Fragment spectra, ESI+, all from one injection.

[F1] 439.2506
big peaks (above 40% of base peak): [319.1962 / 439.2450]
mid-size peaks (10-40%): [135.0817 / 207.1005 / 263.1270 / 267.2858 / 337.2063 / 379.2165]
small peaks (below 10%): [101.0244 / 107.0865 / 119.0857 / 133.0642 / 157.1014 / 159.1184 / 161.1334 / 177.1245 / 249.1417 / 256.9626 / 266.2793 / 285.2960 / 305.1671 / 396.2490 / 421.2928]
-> Small ions: 161.1334 C12H17+, 157.1014 C12H13+, 135.0817 C9H11O+, 119.0857 C9H11+, 107.0865 C8H11+. Elutes at 2.0 min.

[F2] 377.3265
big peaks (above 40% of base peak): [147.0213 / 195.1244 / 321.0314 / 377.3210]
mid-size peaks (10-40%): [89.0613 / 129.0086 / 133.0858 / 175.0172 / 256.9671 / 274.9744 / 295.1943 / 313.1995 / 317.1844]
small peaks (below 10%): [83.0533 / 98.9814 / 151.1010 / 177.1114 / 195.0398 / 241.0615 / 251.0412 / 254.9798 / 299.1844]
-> Best ion formula, uncertain: C21H45O5+. Elutes at 2.3 min.

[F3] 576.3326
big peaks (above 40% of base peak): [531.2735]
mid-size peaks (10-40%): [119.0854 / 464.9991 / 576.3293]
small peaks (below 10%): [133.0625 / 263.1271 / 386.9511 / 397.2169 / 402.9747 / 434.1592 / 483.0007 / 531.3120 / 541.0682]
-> Small ions: 119.0854 C9H11+. Ranked ion formulas (unconfirmed): C35H46NO6+ (score 0.20, explains 52%). Elutes at 3.1 min.

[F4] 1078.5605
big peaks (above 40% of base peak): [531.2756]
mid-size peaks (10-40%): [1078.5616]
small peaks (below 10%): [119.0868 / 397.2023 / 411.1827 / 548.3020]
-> Best ion formula, uncertain: C66H80NO12+. Another ion of the same compound would help confirm this. Some main peaks are unassigned, so the spectrum may be mixed. Elutes at 2.7 min.

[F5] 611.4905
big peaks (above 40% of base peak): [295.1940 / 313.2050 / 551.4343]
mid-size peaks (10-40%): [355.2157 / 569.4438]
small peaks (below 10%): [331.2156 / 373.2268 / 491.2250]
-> Mass differences fit C3H6 to 569.4438. Ranked ion formulas (unconfirmed): C35H68N2O4P+ (score 0.81, explains 70%). If right, neutral C35H67N2O4P, [M+H]+. If C35H68N2O4P+: main product ions: 569.4438 C32H62N2O4P+, 551.4343 C32H60N2O3P+, 355.2157 C18H32N2O3P+. Elutes at 2.3 min.

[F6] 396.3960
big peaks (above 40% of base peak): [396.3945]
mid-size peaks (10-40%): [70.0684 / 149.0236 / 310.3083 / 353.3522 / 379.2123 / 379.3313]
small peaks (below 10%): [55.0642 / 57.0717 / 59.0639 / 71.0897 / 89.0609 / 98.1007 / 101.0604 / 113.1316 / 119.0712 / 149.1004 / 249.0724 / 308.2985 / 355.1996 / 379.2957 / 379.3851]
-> Small ions: 119.0712 C5H11O3+, 101.0604 C5H9O2+. Elutes at 2.0 min.

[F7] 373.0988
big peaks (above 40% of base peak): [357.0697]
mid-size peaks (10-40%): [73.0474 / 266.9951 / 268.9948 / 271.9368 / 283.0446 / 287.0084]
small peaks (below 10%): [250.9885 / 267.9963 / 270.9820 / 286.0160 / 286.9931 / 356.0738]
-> Ranked ion formulas (unconfirmed): C13H17N4O9+ (score 0.54, explains 54%); C22H17N2O2S+ (score 0.10, explains 48%). If right, neutral C13H16N4O9, [M+H]+. If C13H17N4O9+: main product ions: 357.0697 C12H13N4O9+, 356.0738 C13H14N3O9+, 250.9885 C4H3N4O9+. Elutes at 3.1 min.

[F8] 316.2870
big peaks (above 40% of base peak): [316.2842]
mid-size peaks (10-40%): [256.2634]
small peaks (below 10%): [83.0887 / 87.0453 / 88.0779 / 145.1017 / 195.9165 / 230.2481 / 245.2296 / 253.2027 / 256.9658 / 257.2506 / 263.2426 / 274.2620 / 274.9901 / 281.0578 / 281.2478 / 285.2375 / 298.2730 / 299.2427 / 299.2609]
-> Mass differences fit NH3 to 299.2609. Small ions: 87.0453 C4H7O2+. Elutes at 2.0 min.

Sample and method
Method: positive ion mode
Run type: pooled QC
Project: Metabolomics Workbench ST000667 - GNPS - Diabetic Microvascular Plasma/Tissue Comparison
Tags: Metabolomics Workbench, ST000667, MS analysis
Accession: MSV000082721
